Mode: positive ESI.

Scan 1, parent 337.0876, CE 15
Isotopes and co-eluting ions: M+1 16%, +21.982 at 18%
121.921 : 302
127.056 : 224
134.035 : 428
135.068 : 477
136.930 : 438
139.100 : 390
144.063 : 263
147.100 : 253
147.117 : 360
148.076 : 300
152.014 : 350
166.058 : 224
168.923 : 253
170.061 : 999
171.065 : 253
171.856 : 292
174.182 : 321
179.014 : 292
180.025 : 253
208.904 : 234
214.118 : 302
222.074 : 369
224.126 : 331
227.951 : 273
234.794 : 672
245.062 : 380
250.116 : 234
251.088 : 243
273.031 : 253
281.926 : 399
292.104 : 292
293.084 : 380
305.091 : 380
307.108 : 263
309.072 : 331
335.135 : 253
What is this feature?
Mass differences fit C3H2O3 to 251.088. Small ions: 147.117 C11H15+. Formula: undetermined. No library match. It comes off at 3.7 min.

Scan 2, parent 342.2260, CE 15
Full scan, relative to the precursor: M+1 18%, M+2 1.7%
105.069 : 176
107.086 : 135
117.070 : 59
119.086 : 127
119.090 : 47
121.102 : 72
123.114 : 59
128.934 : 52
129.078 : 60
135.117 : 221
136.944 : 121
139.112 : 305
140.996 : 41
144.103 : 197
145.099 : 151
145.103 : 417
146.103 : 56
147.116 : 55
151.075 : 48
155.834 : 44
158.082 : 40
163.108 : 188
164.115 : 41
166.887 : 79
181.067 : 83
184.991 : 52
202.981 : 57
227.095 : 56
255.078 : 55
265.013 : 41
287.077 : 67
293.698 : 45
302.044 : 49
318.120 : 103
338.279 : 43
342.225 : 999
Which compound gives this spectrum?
Ion formula C18H32NO5+; adduct and structure open. This scan alone may not settle the call. It comes off at 3.7 min.

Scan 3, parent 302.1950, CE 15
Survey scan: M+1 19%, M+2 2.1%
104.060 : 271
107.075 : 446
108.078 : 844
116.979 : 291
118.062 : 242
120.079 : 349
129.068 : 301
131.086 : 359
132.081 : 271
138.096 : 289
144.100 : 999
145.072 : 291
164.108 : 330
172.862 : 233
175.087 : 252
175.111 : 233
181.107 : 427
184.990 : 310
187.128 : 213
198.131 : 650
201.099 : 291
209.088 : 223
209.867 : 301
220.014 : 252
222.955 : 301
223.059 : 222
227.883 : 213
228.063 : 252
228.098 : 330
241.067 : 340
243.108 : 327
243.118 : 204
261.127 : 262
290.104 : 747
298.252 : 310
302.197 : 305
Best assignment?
Small ions: 132.081 C9H10N+, 131.086 C10H11+. Formula: undetermined. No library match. It comes off at 3.8 min.

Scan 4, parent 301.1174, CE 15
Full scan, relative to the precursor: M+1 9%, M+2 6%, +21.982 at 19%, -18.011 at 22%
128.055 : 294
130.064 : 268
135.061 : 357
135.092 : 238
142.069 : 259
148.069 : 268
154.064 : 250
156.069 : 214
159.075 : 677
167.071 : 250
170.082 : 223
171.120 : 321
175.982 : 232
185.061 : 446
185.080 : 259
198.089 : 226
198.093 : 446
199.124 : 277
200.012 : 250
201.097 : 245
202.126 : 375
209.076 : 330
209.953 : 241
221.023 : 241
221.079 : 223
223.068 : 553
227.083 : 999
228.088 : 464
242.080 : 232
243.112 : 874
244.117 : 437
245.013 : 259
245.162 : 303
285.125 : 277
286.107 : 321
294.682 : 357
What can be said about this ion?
Tentative composition C16H17N2O4+. This scan alone may not settle the call. It comes off at 4.2 min.

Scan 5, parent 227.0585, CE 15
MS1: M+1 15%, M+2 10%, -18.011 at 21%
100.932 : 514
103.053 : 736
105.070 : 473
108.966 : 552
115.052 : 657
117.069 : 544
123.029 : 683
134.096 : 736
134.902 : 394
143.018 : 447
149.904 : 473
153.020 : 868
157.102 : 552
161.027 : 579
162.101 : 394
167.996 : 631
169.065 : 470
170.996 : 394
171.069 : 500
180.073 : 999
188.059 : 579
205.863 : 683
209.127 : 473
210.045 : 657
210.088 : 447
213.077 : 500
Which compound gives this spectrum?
Tentative composition C8H11N4O2S+. This scan alone may not settle the call. Much of the strong signal is not assigned to this ion. It comes off at 4.2 min.

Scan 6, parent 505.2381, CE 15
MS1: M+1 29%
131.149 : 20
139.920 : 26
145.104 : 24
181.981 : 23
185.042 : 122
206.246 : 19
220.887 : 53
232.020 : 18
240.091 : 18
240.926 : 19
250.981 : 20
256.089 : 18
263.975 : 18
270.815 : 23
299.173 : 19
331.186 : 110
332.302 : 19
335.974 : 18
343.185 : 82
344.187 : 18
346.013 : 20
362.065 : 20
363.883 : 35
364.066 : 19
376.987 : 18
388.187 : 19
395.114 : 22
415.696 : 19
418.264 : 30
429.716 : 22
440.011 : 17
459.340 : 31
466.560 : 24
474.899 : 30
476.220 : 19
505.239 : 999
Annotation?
Mass differences fit C6H10O5 to 343.185. Formula: undetermined. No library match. It comes off at 4.3 min.

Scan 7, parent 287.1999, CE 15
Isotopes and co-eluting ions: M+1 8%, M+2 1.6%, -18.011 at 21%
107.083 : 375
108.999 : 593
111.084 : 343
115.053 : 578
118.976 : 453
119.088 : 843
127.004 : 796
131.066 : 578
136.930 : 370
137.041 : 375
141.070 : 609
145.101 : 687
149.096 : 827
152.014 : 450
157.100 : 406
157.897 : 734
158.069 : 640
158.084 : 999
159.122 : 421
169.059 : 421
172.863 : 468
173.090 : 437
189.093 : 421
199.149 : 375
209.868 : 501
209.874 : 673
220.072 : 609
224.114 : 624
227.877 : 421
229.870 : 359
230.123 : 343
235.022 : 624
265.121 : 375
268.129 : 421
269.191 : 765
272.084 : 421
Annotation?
Tentative composition C19H27O2+. Much of the strong signal is not assigned to this ion. It comes off at 4.4 min.

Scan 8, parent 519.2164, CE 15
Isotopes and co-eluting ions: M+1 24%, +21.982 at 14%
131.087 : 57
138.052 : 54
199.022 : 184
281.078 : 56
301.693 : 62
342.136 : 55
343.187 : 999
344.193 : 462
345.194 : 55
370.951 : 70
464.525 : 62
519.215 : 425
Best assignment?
Likely formula C25H36O10 ([M+Na]+, ion C25H36NaO10+). Estimated probability 0.86. It comes off at 4.5 min.
Fragment ions: m/z 131.087 C10H11+ | m/z 199.022 C6H8NaO6+ | m/z 281.078 C15H14NaO4+ | m/z 343.187 C19H28NaO4+ | m/z 519.215 precursor

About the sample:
Mass spectrometer: Waters SYNAPT G2-S
